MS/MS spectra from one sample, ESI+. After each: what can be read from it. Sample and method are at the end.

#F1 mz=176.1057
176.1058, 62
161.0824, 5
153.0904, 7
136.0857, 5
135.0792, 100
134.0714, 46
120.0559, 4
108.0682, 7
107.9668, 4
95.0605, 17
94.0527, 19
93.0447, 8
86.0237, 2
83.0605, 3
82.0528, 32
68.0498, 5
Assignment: Tentative composition C9H15NNaO+. This ion alone may not settle the call. tR 430 s.

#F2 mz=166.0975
166.0975, 33 [C8H12N3O+ precursor]
148.0869, 10 [C8H10N3+ loss of H2O]
125.9725, 5
125.0823, 67
124.0870, 100 [C6H10N3+ loss of C2H2O]
123.0747, 4
123.0665, 4
122.0714, 39 [C6H8N3+ loss of C2H4O]
120.0810, 5
107.0605, 6 [C6H7N2+ loss of C2H5NO]
102.9562, 3
83.0606, 18 [C4H7N2+ loss of C4H5NO]
59.0610, 4 [C2H7N2+]
Assignment: C8H12N3O+; most likely C8H11N3O as [M+H]+. No structure assigned. Estimated probability 0.88. tR 431 s.
Ranked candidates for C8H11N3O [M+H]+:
- N-[(2-methylpyrimidin-4-yl)methyl]acetamide, CC(=O)NCc1ccnc(C)n1 (5%)
- CC(=O)Cc1cnc(C)nc1N (in silico) (5%)
- Cc1ncc(CCC=O)c(N)n1 (in silico) (3%)
- something else (87%)

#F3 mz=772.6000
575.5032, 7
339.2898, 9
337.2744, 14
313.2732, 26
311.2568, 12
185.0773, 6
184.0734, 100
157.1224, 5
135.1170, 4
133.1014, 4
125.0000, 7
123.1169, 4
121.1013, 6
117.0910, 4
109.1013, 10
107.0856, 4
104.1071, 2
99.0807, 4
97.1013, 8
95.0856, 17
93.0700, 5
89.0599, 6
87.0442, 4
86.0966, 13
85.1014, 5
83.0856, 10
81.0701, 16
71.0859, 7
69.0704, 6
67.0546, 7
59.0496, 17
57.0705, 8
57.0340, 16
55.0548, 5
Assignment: Small ions: 109.1013 C8H13+, 97.1013 C7H13+, 95.0856 C7H11+, 89.0599 C4H9O2+, 86.0966 C5H12N+, 83.0856 C6H11+, 81.0701 C6H9+, 71.0859 C5H11+, 69.0704 C5H9+, 67.0546 C5H7+, 59.0496 C3H7O+, 57.0705 C4H9+, 57.0340 C3H5O+. tR 431 s.

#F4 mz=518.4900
518.4904, 3 [C34H64NO2+ precursor]
500.4813, 2
283.2632, 19 [C18H35O2+]
280.2629, 15 [C18H34NO+]
263.2561, 4
262.2529, 100 [C18H32N+]
256.2636, 4
256.2371, 2
255.2320, 49 [C16H31O2+]
250.2533, 7 [C17H32N+]
245.2265, 2
133.1012, 4
119.0856, 4
109.1012, 3
105.0702, 3
95.0855, 7 [C7H11+]
94.0653, 9 [C6H8N+]
93.0700, 4
91.0542, 2
87.0441, 2
82.0653, 2
81.0701, 5 [C6H9+]
71.0860, 3
69.0703, 3
67.0547, 4
57.0705, 4
Assignment: A weak lead: Cer 34:2;O2, C34H65NO3, [M+H-H2O]+. Estimated probability 0.53. tR 432 s.

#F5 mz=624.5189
447.3453, 5
411.3625, 20
295.1903, 37 [C17H27O4+]
277.1795, 41 [C17H25O3+]
259.1699, 7 [C17H23O2+]
213.1121, 15 [C11H17O4+]
209.1182, 7 [C12H17O3+]
195.1017, 74 [C11H15O3+]
183.1016, 100 [C10H15O3+]
177.0908, 14 [C11H13O2+]
167.1071, 39 [C10H15O2+]
165.0914, 33 [C10H13O2+]
159.1178, 6 [C12H15+]
153.0916, 24 [C9H13O2+]
151.1123, 25 [C10H15O+]
149.0961, 21 [C10H13O+]
139.1122, 5 [C9H15O+]
135.1161, 10 [C10H15+]
133.1012, 14
125.0963, 25 [C8H13O+]
125.0600, 6 [C7H9O2+]
121.1012, 14
119.0856, 14 [C9H11+]
111.0804, 15 [C7H11O+]
109.1014, 19 [C8H13+]
107.0855, 14 [C8H11+]
105.0698, 7 [C8H9+]
101.0599, 6 [C5H9O2+]
99.0442, 36 [C5H7O2+]
95.0855, 20 [C7H11+]
93.0701, 15 [C7H9+]
87.0443, 19 [C4H7O2+]
81.0700, 24 [C6H9+]
71.0495, 8 [C4H7O+]
67.0546, 5 [C5H7+]
59.0496, 18 [C3H7O+]
Assignment: Tentative composition C37H70NO6+. Estimated probability 0.52. tR 432 s.

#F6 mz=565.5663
565.5660, 9 [C36H73N2O2+ precursor]
327.3369, 19 [C20H43N2O+]
311.3130, 6
310.3098, 100 [C20H40NO+]
309.3260, 31 [C20H41N2+]
299.3054, 24 [C18H39N2O+]
283.2823, 6
282.2788, 100 [C18H36NO+]
281.2950, 30 [C18H37N2+]
89.0597, 2
Assignment: [M+H]+ of C36H72N2O2; probably N-[2-(hexadecanoylamino)ethyl]octadecanamide, CCCCCCCCCCCCCCCCCC(=O)NCCNC(=O)CCCCCCCCCCCCCCC or a near isomer. Estimated probability 0.73. tR 433 s.
Ranked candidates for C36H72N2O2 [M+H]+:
- N-[2-(hexadecanoylamino)ethyl]octadecanamide, CCCCCCCCCCCCCCCCCC(=O)NCCNC(=O)CCCCCCCCCCCCCCC (73%)
- something else (27%)

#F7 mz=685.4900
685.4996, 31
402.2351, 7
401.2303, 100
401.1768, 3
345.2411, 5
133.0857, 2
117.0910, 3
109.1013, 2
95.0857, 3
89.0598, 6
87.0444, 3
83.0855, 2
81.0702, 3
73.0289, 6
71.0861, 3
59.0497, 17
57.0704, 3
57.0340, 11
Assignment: Tentative formulas, best first: C37H70N2O7P+, score 0.10. Small ions: 89.0598 C4H9O2+, 73.0289 C3H5O2+, 59.0497 C3H7O+, 57.0340 C3H5O+. tR 433 s.

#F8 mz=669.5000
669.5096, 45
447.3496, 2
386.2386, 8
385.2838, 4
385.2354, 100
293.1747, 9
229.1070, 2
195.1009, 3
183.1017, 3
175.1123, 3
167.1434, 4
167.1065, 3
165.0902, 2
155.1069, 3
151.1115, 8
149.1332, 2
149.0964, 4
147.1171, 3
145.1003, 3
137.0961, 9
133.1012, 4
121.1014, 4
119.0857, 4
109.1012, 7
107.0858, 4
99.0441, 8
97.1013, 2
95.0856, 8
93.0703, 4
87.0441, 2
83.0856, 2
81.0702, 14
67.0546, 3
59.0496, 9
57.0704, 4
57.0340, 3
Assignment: Small ions: 109.1012 C8H13+, 95.0856 C7H11+, 81.0702 C6H9+, 59.0496 C3H7O+. tR 433 s.

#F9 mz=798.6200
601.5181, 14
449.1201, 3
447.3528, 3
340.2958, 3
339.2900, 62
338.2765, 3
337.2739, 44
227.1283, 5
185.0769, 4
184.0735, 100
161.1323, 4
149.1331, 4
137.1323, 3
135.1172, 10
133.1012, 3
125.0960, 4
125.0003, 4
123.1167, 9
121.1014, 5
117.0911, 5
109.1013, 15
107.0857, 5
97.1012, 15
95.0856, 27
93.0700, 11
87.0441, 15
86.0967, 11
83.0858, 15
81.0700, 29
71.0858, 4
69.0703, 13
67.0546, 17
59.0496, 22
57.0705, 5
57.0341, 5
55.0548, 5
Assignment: Small ions: 135.1172 C10H15+, 123.1167 C9H15+, 109.1013 C8H13+, 107.0857 C8H11+, 97.1012 C7H13+, 95.0856 C7H11+, 93.0700 C7H9+, 87.0441 C4H7O2+, 86.0967 C5H12N+, 83.0858 C6H11+, 81.0700 C6H9+, 69.0703 C5H9+, 67.0546 C5H7+, 59.0496 C3H7O+, 57.0705 C4H9+. tR 434 s.

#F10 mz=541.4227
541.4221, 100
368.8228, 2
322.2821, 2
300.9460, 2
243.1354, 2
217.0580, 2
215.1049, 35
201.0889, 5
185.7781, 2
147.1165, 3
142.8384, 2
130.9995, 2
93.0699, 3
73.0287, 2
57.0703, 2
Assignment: Small ions: 147.1165 C11H15+, 93.0699 C7H9+, 73.0287 C3H5O2+, 57.0703 C4H9+. tR 434 s.

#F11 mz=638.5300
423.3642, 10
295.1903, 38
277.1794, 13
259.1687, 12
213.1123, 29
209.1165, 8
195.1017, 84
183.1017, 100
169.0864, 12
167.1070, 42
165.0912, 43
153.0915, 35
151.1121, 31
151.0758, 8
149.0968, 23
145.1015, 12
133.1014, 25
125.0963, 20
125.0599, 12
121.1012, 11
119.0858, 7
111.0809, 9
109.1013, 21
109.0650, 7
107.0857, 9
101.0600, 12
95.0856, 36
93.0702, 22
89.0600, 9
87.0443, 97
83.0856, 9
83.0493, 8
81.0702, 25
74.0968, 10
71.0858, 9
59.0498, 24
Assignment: Small ions: 151.1121 C10H15O+, 149.0968 C10H13O+, 145.1015 C11H13+, 125.0963 C8H13O+, 125.0599 C7H9O2+, 119.0858 C9H11+, 111.0809 C7H11O+, 109.1013 C8H13+, 109.0650 C7H9O+, 107.0857 C8H11+, 101.0600 C5H9O2+, 95.0856 C7H11+, 93.0702 C7H9+, 89.0600 C4H9O2+, 87.0443 C4H7O2+, 83.0856 C6H11+, 83.0493 C5H7O+, 81.0702 C6H9+, 74.0968 C4H12N+, 71.0858 C5H11+, 59.0498 C3H7O+. tR 435 s.

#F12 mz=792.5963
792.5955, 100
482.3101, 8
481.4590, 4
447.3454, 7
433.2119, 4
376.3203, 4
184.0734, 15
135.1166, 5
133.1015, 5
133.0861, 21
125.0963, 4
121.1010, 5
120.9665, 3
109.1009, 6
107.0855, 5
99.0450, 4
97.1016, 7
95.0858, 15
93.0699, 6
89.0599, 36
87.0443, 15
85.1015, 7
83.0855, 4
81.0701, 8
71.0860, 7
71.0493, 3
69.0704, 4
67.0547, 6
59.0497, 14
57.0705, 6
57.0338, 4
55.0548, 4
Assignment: Small ions: 135.1166 C10H15+, 125.0963 C8H13O+, 109.1009 C8H13+, 107.0855 C8H11+, 99.0450 C5H7O2+, 97.1016 C7H13+, 95.0858 C7H11+, 93.0699 C7H9+, 89.0599 C4H9O2+, 87.0443 C4H7O2+, 85.1015 C6H13+, 83.0855 C6H11+, 81.0701 C6H9+, 71.0860 C5H11+, 71.0493 C4H7O+, 69.0704 C5H9+, 67.0547 C5H7+, 59.0497 C3H7O+, 57.0705 C4H9+, 57.0338 C3H5O+, 55.0548 C4H7+. Possible markers: 89.0599 (polyethylene glycol unit). tR 435 s.

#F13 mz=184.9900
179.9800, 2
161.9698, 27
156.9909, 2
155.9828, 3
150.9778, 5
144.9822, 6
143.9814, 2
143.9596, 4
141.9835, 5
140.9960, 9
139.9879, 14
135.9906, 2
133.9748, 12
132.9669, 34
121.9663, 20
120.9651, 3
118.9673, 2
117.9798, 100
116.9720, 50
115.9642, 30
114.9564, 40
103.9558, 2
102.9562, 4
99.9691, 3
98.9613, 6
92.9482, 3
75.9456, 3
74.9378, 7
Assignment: Reads as inorganic or metal-containing ion. Estimated probability 0.80. tR 435 s.

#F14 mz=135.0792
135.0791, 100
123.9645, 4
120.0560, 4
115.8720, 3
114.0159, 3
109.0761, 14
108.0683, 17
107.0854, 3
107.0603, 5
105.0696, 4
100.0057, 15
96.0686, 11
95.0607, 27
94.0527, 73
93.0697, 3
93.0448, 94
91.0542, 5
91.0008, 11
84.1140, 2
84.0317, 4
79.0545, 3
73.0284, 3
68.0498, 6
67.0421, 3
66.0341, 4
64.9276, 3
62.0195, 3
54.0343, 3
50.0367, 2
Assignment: Losses from the precursor: HCN to 108.0683. Small ions: 107.0603 C6H7N2+, 95.0607 C5H7N2+, 93.0448 C5H5N2+, 91.0542 C7H7+, 68.0498 C4H6N+. tR 436 s.

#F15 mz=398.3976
398.3990, 100 [C25H52NO2+ precursor]
381.3504, 1
298.3465, 13 [C20H44N+]
175.2183, 1
161.1332, 1 [C12H17+]
154.1903, 1
154.0919, 1
149.1327, 1 [C11H17+]
147.1166, 2 [C11H15+]
146.1173, 1 [C7H16NO2+]
135.1171, 1 [C10H15+]
121.1016, 1
119.0859, 1 [C9H11+]
109.1012, 1 [C8H13+]
109.0646, 2 [C7H9O+]
107.0854, 1 [C8H11+]
101.0599, 16 [C5H9O2+]
97.0647, 3 [C6H9O+]
95.0854, 2 [C7H11+]
83.0854, 1 [C6H11+]
83.0492, 1 [C5H7O+]
81.0700, 1 [C6H9+]
71.0859, 1 [C5H11+]
69.0704, 1 [C5H9+]
57.0704, 3 [C4H9+]
55.0548, 5 [C4H7+]
Assignment: Tentative composition C25H52NO2+. Class: Fatty Acyls. Estimated probability 0.84. tR 436 s.
Ranked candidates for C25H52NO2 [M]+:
- CCCCCCCCCCCCCCCCCC[N+](C)(C)CCCCC(=O)O (in silico) (20%)
- something else (80%)

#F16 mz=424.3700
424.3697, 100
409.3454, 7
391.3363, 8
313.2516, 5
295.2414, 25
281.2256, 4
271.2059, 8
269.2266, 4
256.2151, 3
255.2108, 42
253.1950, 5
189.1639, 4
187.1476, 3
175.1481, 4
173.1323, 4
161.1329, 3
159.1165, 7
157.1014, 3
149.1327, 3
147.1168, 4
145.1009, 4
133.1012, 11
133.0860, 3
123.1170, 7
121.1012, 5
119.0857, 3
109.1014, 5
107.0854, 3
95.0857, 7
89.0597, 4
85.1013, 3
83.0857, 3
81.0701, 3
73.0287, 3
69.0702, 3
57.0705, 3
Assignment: Small ions: 173.1323 C13H17+, 161.1329 C12H17+, 159.1165 C12H15+, 157.1014 C12H13+, 149.1327 C11H17+, 147.1168 C11H15+, 145.1009 C11H13+, 123.1170 C9H15+, 119.0857 C9H11+, 109.1014 C8H13+, 107.0854 C8H11+, 95.0857 C7H11+, 89.0597 C4H9O2+, 85.1013 C6H13+, 83.0857 C6H11+, 81.0701 C6H9+, 73.0287 C3H5O2+, 69.0702 C5H9+, 57.0705 C4H9+. tR 436 s.

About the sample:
Organism or sample type: Homo sapiens
MS platform: Q Exactive
Preparation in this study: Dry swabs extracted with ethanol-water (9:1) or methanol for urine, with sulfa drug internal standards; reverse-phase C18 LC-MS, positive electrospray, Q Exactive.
Material: oral cavity
Method: C18 positive ESI, Q Exactive
Extract: ethanol-water (9:1)
Clinical group: healthy
Project: Amerindians UrbanizationGradient
